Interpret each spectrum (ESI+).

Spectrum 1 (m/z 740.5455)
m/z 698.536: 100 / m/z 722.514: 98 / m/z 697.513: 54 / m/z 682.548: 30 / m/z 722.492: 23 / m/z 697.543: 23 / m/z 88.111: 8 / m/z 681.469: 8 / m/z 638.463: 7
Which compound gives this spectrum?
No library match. No formula scored well. Mass differences fit C2H2O to 698.536. Small ions: 88.111 C5H14N+. Retention time: 5.1 min.

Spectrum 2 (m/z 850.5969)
m/z 850.599: 100 C48H85NO9P+ precursor / m/z 832.582: 43 C48H83NO8P+ / m/z 676.546: 22 C41H75NO4P+ / m/z 184.073: 15 C5H15NO4P+ / m/z 675.545: 6 / m/z 790.509: 2 / m/z 791.534: 2 / m/z 185.078: 2 / m/z 667.522: 1
Best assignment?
Likely the lipid PC 40:6;O (C48H84NO9P, [M+H]+). A better scan would help confirm this. Retention time: 5.1 min.

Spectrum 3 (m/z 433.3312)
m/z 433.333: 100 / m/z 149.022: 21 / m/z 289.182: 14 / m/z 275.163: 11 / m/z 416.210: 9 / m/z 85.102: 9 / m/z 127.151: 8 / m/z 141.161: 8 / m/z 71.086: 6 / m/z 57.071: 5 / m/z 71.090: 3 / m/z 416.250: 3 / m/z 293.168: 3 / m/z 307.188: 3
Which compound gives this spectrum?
Composition C27H45O4+; not identified further. A better scan would help confirm this. Retention time: 5.1 min.

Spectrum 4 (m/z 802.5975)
m/z 802.593: 100 C44H85NO9P+ precursor / m/z 784.584: 96 C44H83NO8P+ / m/z 184.073: 18 C5H15NO4P+
What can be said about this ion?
C44H85NO9P+; most likely C44H84NO9P as [M+H]+. No structure assigned. Retention time: 5.2 min.

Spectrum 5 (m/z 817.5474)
m/z 817.547: 100 C48H73N4O7+ precursor / m/z 219.174: 46 C15H23O+ / m/z 564.341: 38 C33H46N3O5+ / m/z 688.398: 19 C40H54N3O7+ / m/z 782.513: 18 C48H68N3O6+ / m/z 632.328: 17 / m/z 346.177: 10 C18H24N3O4+ / m/z 744.461: 10 C44H62N3O7+ / m/z 217.158: 8 C15H21O+ / m/z 260.163: 3 / m/z 772.526: 3 C47H70N3O6+ / m/z 179.104: 2 / m/z 163.109: 2 / m/z 576.264: 2
Identity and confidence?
C48H73N4O7+; most likely C48H69N3O7 as [M+NH4]+. No structure assigned. Retention time: 5.3 min.
Chance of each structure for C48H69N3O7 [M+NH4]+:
- CC(C)(C)c1cc(Cn2c(=O)n(Cc3cc(C(C)(C)C)c(O)c(C(C)(C)C)c3)c(=O)n(C(O)c3cc(C(C)(C)C)c(O)c(C(C)(C)C)c3)c2=O)cc(C(C)(C)C)c1O (in silico) (12%)
- CC(C)(C)c1cc(Cn2c(=O)n(Cc3cc(C(C)(C)C)c(O)c(C(C)(C)C)c3)c(=O)n(Cc3cc(C(C)(C)C)c(O)c(C(C)(C)CO)c3)c2=O)cc(C(C)(C)C)c1O (in silico) (4%)
- something else (84%)

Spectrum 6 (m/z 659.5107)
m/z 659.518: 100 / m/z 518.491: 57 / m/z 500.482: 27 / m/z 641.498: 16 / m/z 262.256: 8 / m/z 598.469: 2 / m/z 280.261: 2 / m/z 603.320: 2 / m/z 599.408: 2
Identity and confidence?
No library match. No formula scored well. Mass differences fit H2O to 641.498, C2H8NO4P to 518.491. Retention time: 5.4 min.

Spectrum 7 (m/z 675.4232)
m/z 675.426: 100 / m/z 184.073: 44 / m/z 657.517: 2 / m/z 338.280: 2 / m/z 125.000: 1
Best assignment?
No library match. Tentative formulas, best first: C40H60NaO7+ (75% of fragment height). Retention time: 5.4 min.

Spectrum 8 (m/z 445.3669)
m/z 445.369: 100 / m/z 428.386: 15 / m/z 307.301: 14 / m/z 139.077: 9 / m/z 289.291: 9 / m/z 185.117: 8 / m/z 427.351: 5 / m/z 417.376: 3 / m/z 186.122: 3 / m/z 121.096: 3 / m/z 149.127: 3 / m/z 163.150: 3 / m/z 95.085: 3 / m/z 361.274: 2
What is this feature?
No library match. No formula scored well. Small ions: 95.085 C7H11+. Retention time: 5.5 min.

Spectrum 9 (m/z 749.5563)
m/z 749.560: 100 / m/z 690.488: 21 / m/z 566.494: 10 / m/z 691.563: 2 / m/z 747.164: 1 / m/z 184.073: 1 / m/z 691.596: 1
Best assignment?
Best ion formula, uncertain: C41H79N2NaO6P+. This ion alone may not settle the call. Retention time: 5.5 min.

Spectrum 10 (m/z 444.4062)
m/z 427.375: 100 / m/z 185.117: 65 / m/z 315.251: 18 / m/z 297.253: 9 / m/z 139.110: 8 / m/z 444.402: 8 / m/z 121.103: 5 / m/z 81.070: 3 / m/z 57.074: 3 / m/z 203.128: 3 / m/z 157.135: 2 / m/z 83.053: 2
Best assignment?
Best ion formula, uncertain: C26H54NO4+. This ion alone may not settle the call. Retention time: 5.5 min.

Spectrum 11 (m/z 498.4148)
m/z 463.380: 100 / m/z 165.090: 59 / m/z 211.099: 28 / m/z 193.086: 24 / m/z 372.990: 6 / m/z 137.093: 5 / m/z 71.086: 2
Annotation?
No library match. Tentative formulas, best first: C29H56NO5+ (78% of fragment height). If C29H56NO5+: assigned ions: 463.380 C29H51O4+, 193.086 C11H13O3+, 165.090 C10H13O2+. Retention time: 5.5 min.

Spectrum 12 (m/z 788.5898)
m/z 730.538: 100 C40H77NO8P+ / m/z 788.592: 33 C42H83N3O8P+ precursor / m/z 184.073: 13 C5H15NO4P+
Which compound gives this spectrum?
Best ion formula, uncertain: C42H83N3O8P+. Retention time: 5.6 min.
Chance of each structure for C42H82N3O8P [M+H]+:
- CCCCCCCCCCCCCCCC(=O)OCC(COP(=O)([O-])OCC[N+](C)(C)C)OC(=O)CCCCCCCCCCCCC1(CCCC)N=N1 (14%)
- CCCCCCCCCCCCCCCCCC(=O)OCC(COP(=O)([O-])OCC[N+](C)(C)C)OC(=O)CCCCCCCCCCC1(CCCC)N=N1 (5%)
- CCCCCCCCCCCCCCCCCC(=O)OCC(COP(=O)([O-])OCC[N+](C)(C)C)OC(=O)CCCCC1(CCCCCCCCCC)N=N1 (3%)
- something else (78%)

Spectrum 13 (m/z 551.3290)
m/z 551.330: 100 C34H48O4P+ precursor / m/z 439.205: 66 C26H32O4P+ / m/z 495.268: 49 C30H40O4P+ / m/z 383.142: 22 C22H24O4P+ / m/z 327.074: 18
Which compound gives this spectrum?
C34H48O4P+; most likely C34H47O4P as [M+H]+. No structure assigned. Retention time: 5.6 min.
Chance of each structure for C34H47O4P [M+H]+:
- bis(2,4-ditert-butylphenyl) phenyl phosphate, CC(C)(C)c1ccc(OP(=O)(Oc2ccccc2)Oc2ccc(C(C)(C)C)cc2C(C)(C)C)c(C(C)(C)C)c1 (54%)
- something else (46%)

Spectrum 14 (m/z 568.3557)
m/z 551.328: 100 C34H48O4P+ / m/z 495.265: 41 C30H40O4P+ / m/z 439.203: 38 C26H32O4P+ / m/z 383.141: 16 C22H24O4P+ / m/z 327.078: 10 C18H16O4P+ / m/z 568.362: 9
Best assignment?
C34H51NO4P+; most likely C34H47O4P as [M+NH4]+. No structure assigned. Retention time: 5.6 min.
Chance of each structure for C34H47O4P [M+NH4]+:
- bis(2,4-ditert-butylphenyl) phenyl phosphate, CC(C)(C)c1ccc(OP(=O)(Oc2ccccc2)Oc2ccc(C(C)(C)C)cc2C(C)(C)C)c(C(C)(C)C)c1 (22%)
- CC(C)(C)c1ccc(OP(=O)(Oc2ccc(C(C)(C)C)cc2)Oc2ccc(C(C)(C)C)cc2C(C)(C)C)cc1 (in silico) (12%)
- something else (66%)

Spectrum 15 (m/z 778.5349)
m/z 778.538: 100 C42H78NNaO8P+ precursor / m/z 719.461: 12 C39H69NaO8P+ / m/z 595.468: 10 / m/z 573.488: 2 / m/z 146.982: 1 C2H5NaO4P+
Annotation?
Best ion formula, uncertain: C42H78NNaO8P+. Retention time: 5.8 min.

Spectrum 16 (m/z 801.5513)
m/z 801.555: 100 C48H73N4O6+ precursor / m/z 219.174: 81 C15H23O+ / m/z 784.527: 18 C48H70N3O6+ / m/z 728.468: 2 / m/z 203.142: 2
What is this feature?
[M+NH4]+ of C48H69N3O6; best candidate, uncertain: Irganox 3114, CC(C)(C)c1cc(Cn2c(=O)n(Cc3cc(C(C)(C)C)c(O)c(C(C)(C)C)c3)c(=O)n(Cc3cc(C(C)(C)C)c(O)c(C(C)(C)C)c3)c2=O)cc(C(C)(C)C)c1O. Retention time: 5.8 min.
Chance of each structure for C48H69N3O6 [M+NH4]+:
- Irganox 3114, CC(C)(C)c1cc(Cn2c(=O)n(Cc3cc(C(C)(C)C)c(O)c(C(C)(C)C)c3)c(=O)n(Cc3cc(C(C)(C)C)c(O)c(C(C)(C)C)c3)c2=O)cc(C(C)(C)C)c1O (65%)
- something else (35%)

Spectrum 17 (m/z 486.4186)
m/z 469.389: 100 C28H53O5+ / m/z 486.415: 78 C28H56NO5+ precursor / m/z 353.308: 35 C25H39N+• / m/z 253.289: 29 C18H37+ / m/z 199.099: 15 / m/z 169.194: 10 / m/z 101.023: 5 C4H5O3+ / m/z 71.088: 4 / m/z 57.070: 4 C4H9+ / m/z 183.216: 4 / m/z 117.096: 3 / m/z 141.163: 3 / m/z 183.204: 3 / m/z 85.098: 2
Which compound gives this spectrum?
Best ion formula, uncertain: C28H56NO5+. A better scan would help confirm this. Retention time: 5.8 min.

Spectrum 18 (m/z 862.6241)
m/z 862.627: 100 C46H88NO13+ precursor / m/z 844.614: 65 C46H86NO12+ / m/z 520.512: 64 C34H66NO2+ / m/z 264.267: 18 C18H34N+ / m/z 804.558: 16 C43H80O13+• / m/z 502.496: 8 C34H64NO+ / m/z 538.536: 6 / m/z 538.508: 5 / m/z 682.557: 3 / m/z 845.560: 3 / m/z 490.496: 3 / m/z 621.492: 3 / m/z 745.483: 2 / m/z 282.282: 2
Best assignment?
Tentatively the lipid Hex2Cer 34:1;O2 (C46H87NO13, [M+H]+). Retention time: 5.9 min.

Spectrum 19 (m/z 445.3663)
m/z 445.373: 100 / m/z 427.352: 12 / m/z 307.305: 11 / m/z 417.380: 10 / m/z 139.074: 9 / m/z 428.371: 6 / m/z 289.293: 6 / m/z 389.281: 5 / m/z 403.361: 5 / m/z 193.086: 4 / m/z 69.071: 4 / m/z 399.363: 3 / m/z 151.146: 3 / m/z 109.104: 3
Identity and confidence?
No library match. No formula scored well. Retention time: 5.9 min.

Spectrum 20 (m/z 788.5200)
m/z 647.505: 100 C43H67O4+ / m/z 730.592: 100 / m/z 603.534: 59 C39H71O4+ / m/z 184.073: 38 C5H15NO4P+ / m/z 599.499: 13 / m/z 605.510: 11 / m/z 729.599: 7 / m/z 729.502: 6 / m/z 728.525: 6 / m/z 728.558: 4 / m/z 502.323: 4 / m/z 361.278: 4 / m/z 778.541: 3 / m/z 599.526: 3
What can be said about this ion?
Best ion formula, uncertain: C45H75NO8P+. Likely class: Glycerophospholipids. Retention time: 6.0 min.

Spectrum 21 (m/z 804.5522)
m/z 804.553: 100 C44H80NNaO8P+ precursor / m/z 745.478: 15 C41H71NaO8P+ / m/z 621.486: 12 / m/z 599.500: 2 C37H68NaO4+ / m/z 146.982: 1 C2H5NaO4P+
Which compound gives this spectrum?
C44H80NNaO8P+; most likely C44H80NO8P as [M+Na]+. No structure assigned. Likely class: Glycerophospholipids. Retention time: 6.0 min.

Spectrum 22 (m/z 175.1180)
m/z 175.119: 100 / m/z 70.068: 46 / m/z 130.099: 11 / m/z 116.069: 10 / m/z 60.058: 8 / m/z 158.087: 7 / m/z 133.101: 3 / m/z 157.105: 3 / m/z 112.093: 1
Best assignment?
Best ion formula, uncertain: C6H15N4O2+. A better scan would help confirm this. Retention time: 6.0 min.

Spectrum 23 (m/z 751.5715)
m/z 751.574: 100 C41H81N2NaO6P+ precursor / m/z 692.497: 22 C38H72NNaO6P+ / m/z 568.507: 14
Which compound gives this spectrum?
[M+Na]+ of SM 36:2;O2, C41H81N2O6P. Retention time: 6.0 min.

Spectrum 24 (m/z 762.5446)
m/z 762.536: 100 C42H78NNaO7P+ precursor / m/z 621.488: 55 / m/z 704.585: 25 / m/z 184.071: 21 / m/z 703.542: 15 C41H77NaO5P+ / m/z 164.005: 6 / m/z 577.537: 3 C41H69O+
Identity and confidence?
Best ion formula, uncertain: C42H78NNaO7P+. This ion alone may not settle the call. Retention time: 6.0 min.

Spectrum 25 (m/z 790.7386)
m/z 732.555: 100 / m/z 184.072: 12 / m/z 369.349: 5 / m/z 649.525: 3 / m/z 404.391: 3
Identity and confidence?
Best ion formula, uncertain: C54H96NO2+. Some main peaks are unassigned, so the spectrum may be mixed. Retention time: 6.1 min.

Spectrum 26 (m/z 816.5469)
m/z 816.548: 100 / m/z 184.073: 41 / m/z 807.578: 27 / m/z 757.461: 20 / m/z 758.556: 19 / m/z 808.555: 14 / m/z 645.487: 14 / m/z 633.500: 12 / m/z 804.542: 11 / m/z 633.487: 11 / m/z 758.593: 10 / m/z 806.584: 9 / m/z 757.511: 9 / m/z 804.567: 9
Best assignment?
Best ion formula, uncertain: C45H80NNaO8P+. A better scan would help confirm this. Retention time: 6.1 min.

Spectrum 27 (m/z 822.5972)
m/z 822.602: 100 C47H85NO8P+ precursor / m/z 764.562: 14 C44H79NO7P+ / m/z 184.074: 12 C5H15NO4P+ / m/z 806.569: 9 C46H81NO8P+ / m/z 186.075: 1
Identity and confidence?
Best ion formula, uncertain: C47H85NO8P+. Retention time: 6.1 min.

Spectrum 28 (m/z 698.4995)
m/z 681.474: 100 C42H65O7+ / m/z 698.500: 52 C42H68NO7+ precursor / m/z 119.086: 18 C9H11+ / m/z 547.401: 5 C33H55O6+ / m/z 413.330: 3 / m/z 561.382: 2
Best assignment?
Best ion formula, uncertain: C42H68NO7+. Retention time: 6.1 min.
Chance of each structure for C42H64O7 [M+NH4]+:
- CCCCCCCCCCCCCCCCCC(=O)OCC(O)C1OC(c2ccc(C)c(C)c2)OC2COC(c3ccc(C)c(C)c3)OC21 (14%)
- something else (86%)

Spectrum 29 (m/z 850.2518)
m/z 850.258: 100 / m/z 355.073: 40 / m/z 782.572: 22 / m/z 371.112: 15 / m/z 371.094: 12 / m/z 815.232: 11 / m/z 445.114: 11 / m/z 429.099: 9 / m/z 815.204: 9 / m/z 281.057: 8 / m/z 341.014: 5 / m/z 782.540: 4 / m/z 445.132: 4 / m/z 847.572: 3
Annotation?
Likely siloxane background ion. A better scan would help confirm this. Retention time: 6.2 min.

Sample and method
Run type: pooled QC
Study: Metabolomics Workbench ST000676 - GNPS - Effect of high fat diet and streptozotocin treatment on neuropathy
